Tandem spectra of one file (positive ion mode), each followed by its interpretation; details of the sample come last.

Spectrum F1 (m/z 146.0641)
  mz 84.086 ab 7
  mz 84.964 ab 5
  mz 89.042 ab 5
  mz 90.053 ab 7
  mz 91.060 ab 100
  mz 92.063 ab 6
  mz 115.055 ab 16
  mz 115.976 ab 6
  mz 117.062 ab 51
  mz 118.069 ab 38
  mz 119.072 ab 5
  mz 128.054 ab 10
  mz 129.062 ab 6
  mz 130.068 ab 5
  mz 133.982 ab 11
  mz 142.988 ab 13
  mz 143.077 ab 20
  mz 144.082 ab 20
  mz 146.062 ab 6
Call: Tentative composition C6H12NOS+. The call may need more than this one scan. Much of the strong signal is not assigned to this ion. RT = 104 s

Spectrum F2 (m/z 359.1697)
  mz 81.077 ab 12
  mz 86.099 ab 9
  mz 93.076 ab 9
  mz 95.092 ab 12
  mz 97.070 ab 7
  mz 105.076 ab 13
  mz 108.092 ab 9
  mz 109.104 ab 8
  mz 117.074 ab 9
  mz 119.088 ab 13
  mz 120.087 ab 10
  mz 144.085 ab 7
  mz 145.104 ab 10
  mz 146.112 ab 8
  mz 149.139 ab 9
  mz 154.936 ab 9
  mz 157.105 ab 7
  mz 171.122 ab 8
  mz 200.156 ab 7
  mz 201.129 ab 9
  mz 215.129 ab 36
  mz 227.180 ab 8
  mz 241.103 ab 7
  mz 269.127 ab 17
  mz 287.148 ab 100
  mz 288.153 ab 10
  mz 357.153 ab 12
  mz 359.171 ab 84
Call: No formula scored well. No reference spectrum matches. RT = 255 s

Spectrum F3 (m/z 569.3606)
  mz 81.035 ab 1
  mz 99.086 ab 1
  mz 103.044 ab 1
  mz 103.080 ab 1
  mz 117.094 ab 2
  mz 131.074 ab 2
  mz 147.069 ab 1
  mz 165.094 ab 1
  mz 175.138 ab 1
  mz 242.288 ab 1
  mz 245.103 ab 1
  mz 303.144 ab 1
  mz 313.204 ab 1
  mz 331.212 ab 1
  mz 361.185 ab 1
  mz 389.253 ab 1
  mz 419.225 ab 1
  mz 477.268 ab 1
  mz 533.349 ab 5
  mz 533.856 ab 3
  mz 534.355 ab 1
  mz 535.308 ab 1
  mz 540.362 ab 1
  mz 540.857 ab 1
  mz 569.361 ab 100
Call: No formula scored well. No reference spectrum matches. RT = 439 s

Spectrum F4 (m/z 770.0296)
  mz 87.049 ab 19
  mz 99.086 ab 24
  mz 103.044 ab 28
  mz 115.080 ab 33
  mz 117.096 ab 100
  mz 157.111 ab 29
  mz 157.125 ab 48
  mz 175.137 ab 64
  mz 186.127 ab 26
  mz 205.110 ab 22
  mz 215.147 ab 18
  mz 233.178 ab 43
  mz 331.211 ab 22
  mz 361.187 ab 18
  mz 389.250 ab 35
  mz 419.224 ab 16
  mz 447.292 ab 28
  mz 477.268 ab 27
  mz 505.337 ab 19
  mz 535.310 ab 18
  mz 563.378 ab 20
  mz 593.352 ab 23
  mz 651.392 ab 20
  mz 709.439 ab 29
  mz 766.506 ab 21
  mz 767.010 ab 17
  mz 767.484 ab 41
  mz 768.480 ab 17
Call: No formula scored well. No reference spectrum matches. RT = 522 s

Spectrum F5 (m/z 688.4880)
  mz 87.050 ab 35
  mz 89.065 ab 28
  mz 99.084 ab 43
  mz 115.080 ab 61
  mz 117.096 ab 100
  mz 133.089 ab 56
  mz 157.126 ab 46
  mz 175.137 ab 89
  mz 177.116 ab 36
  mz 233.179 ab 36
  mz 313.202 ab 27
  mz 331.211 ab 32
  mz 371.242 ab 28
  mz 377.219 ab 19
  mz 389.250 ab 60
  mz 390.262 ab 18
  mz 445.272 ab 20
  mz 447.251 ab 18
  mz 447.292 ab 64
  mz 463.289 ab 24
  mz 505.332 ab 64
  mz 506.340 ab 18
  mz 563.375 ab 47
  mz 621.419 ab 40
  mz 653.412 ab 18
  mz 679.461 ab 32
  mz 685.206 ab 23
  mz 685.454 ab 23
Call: Tentative composition C33H70NO13+. The call may need more than this one scan. RT = 541 s

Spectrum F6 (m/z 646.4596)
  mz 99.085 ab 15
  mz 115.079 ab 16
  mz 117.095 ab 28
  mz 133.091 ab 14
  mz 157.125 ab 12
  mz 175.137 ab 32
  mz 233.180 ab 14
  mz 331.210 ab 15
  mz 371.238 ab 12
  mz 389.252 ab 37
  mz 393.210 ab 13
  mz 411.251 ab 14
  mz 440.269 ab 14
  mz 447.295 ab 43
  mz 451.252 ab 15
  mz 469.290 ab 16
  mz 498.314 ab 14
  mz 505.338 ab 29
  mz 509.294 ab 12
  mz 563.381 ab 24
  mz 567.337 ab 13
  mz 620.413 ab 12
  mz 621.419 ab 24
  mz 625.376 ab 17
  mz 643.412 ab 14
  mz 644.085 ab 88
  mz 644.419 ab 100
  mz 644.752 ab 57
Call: No formula scored well. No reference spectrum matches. RT = 552 s

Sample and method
Sample origin: Mus musculus
Instrument: impact
Run details: material: feces; time: day 17 post-infection; infection phase: post; method: LC-MS C18 positive ESI, maXis Impact; extract: 50% methanol; treatment: Trypanosoma cruzi infection (CL+Luc); latitude and longitude as deposited: 32.84 N, 117.26 W; health: Chagas disease (infected)
